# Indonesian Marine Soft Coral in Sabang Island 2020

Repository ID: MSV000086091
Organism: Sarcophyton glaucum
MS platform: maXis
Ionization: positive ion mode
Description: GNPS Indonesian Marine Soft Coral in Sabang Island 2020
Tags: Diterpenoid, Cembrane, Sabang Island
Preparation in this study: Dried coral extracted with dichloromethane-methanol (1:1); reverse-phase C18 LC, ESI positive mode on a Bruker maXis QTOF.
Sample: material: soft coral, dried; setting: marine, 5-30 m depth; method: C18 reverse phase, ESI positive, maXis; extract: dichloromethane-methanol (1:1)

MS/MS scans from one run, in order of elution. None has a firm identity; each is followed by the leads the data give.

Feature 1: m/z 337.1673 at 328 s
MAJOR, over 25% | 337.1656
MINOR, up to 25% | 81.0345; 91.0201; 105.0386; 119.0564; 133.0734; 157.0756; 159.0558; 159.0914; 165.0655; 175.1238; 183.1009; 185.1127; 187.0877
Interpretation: Fragments with one fitting formula: 159.0914 C10H11N2+, 157.0756 C10H9N2+. Commonly read as 159.0914 (tryptophan immonium), though other structures fit.

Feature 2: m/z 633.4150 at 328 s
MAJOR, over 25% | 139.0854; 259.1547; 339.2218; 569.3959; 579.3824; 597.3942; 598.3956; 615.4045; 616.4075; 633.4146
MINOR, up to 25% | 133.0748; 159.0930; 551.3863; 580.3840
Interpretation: The ion is C40H57O6+. This ion alone may not settle the call. Much of the strong signal is not assigned to this ion.

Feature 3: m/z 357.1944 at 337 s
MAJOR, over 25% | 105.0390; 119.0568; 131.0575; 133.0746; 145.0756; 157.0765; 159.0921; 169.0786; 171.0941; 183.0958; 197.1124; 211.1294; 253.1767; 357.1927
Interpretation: Fragments with one fitting formula: 159.0921 C10H11N2+, 157.0765 C10H9N2+, 145.0756 C9H9N2+. Commonly read as 159.0921 (tryptophan immonium), though other structures fit.

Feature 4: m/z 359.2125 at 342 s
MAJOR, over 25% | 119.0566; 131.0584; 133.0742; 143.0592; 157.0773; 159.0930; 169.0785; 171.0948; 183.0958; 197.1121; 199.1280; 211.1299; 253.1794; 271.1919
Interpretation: Unassigned.

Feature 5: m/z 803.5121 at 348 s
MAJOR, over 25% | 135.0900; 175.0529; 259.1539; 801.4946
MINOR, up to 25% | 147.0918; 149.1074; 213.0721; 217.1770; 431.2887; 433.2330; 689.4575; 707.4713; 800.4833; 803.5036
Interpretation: Fragments with one fitting formula: 149.1074 C9H13N2+, 147.0918 C9H11N2+.

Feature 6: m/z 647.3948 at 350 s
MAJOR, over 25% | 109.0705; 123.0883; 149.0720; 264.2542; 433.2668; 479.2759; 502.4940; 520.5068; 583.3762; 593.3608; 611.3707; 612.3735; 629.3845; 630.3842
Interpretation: Mass differences fit H2O to 629.3845, 3 H2O to 593.3608, CH2O2 + H2O to 583.3762.

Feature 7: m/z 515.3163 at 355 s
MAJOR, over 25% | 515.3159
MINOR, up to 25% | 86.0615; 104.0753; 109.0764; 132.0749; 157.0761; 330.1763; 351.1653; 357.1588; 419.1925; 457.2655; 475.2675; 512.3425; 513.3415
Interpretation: Fragments with one fitting formula: 157.0761 C10H9N2+, 109.0764 C6H9N2+.

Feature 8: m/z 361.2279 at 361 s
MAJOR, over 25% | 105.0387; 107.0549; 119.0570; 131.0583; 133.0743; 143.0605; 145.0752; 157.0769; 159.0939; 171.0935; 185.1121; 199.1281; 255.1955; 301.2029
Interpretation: Fragments with one fitting formula: 143.0605 C9H7N2+.

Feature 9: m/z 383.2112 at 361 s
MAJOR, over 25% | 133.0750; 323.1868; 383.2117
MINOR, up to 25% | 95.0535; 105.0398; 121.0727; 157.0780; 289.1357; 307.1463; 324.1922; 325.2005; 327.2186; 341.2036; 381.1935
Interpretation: No confident match or formula.

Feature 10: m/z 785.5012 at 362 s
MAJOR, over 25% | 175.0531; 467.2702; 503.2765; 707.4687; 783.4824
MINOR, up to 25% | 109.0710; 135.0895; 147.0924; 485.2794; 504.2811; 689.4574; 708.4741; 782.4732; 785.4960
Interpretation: No confident match or formula.

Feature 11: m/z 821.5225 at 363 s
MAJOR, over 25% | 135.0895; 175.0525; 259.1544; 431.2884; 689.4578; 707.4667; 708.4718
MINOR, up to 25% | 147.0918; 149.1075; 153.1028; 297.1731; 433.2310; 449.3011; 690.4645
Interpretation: Fragments with one fitting formula: 149.1075 C9H13N2+, 147.0918 C9H11N2+.

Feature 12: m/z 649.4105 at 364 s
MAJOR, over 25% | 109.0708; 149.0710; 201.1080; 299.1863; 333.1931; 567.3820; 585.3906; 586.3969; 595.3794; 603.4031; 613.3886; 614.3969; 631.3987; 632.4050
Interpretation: Mass differences fit H2O to 631.3987, 2 H2O to 613.3886, CH2O2 to 603.4031.

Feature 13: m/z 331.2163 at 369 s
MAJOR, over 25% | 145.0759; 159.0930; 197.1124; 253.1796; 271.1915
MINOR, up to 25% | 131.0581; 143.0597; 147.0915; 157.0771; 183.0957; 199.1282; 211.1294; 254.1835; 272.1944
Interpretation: Fragments with one fitting formula: 147.0915 C9H11N2+, 145.0759 C9H9N2+.

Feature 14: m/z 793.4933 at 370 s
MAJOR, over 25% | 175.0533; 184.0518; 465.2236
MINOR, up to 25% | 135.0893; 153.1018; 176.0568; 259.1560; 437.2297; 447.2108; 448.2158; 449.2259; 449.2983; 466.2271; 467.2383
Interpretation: Fragments with one fitting formula: 153.1018 C8H13N2O+.

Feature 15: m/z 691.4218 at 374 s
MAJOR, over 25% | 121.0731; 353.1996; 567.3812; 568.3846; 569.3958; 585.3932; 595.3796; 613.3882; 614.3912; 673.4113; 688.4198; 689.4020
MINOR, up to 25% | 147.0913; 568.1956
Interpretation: Mass differences fit H2O to 673.4113. Fragments with one fitting formula: 147.0913 C9H11N2+.

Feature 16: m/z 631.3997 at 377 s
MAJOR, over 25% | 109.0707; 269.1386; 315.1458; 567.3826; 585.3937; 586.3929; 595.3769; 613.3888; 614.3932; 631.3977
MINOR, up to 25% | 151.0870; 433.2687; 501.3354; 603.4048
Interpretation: Tentative composition C40H55O6+. This ion alone may not settle the call.

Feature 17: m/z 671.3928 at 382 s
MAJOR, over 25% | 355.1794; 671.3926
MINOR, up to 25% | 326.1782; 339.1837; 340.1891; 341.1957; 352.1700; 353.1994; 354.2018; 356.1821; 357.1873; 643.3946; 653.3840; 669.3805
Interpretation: Tentative composition C40H56NaO7+. This ion alone may not settle the call.

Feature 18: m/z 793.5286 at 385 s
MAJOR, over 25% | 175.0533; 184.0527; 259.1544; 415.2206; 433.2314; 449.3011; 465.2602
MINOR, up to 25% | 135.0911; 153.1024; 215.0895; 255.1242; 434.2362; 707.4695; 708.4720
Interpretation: Fragments with one fitting formula: 153.1024 C8H13N2O+, 135.0911 C8H11N2+.

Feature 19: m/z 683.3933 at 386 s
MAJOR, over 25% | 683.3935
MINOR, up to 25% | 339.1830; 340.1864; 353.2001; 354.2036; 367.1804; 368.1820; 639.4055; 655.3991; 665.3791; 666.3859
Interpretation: Ranked ion formulas (unconfirmed): C38H55N2O9+, score 0.21.

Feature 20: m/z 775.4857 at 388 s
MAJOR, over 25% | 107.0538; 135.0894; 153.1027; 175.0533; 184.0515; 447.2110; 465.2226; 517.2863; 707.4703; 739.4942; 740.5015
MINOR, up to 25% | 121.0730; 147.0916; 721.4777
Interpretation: Fragments with one fitting formula: 153.1027 C8H13N2O+, 147.0916 C9H11N2+.

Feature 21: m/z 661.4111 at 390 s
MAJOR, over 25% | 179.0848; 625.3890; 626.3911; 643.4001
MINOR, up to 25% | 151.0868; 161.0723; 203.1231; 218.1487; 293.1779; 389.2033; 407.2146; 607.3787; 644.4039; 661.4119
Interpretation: Mass differences fit H2O to 643.4001, 2 H2O to 625.3890, 3 H2O to 607.3787. Fragments with one fitting formula: 151.0868 C8H11N2O+.

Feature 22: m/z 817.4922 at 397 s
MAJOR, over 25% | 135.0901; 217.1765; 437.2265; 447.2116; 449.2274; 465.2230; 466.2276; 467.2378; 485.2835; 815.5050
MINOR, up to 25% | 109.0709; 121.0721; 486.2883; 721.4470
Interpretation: Not annotated.

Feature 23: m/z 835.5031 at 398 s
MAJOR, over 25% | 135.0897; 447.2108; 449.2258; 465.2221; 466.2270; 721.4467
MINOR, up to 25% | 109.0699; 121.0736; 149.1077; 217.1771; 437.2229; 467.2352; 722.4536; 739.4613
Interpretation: Fragments with one fitting formula: 149.1077 C9H13N2+.

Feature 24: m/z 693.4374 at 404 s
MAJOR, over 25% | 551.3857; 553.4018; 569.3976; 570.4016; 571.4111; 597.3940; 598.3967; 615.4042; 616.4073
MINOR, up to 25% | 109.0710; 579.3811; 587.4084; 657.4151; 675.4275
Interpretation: Tentative composition C42H61O8+.

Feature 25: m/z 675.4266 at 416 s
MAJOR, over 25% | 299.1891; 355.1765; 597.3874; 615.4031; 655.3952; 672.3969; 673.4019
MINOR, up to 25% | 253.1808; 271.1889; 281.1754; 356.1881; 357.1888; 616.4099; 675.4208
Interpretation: Mass differences fit C2H4O2 to 615.4031.

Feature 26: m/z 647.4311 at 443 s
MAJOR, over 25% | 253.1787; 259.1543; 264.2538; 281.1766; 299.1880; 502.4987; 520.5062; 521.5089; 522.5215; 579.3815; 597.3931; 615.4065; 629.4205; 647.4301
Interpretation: Mass differences fit H2O to 629.4205.

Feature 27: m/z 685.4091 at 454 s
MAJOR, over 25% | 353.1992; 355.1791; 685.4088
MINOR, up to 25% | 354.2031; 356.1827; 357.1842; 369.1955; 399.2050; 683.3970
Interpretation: The ion is C41H58NaO7+. This ion alone may not settle the call.

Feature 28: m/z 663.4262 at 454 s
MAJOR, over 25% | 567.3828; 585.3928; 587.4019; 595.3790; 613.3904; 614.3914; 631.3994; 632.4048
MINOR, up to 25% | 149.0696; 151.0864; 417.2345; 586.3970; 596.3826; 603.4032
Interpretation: Ion C41H59O7+, likely [M+H]+ of C41H58O7; structure open.

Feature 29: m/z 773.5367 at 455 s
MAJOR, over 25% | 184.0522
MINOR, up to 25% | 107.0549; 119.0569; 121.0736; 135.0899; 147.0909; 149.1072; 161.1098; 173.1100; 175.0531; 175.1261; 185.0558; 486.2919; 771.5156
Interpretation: Fragments with one fitting formula: 149.1072 C9H13N2+.
